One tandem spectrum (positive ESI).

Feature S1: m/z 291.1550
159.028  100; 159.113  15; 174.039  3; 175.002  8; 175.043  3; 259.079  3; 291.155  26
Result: Best ion formula, uncertain: C12H23N2O6+. This scan alone may not settle the call. RT 0.7 min.

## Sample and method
Source given for the study: environmental samples
Acquired on: Q Exactive
Preparation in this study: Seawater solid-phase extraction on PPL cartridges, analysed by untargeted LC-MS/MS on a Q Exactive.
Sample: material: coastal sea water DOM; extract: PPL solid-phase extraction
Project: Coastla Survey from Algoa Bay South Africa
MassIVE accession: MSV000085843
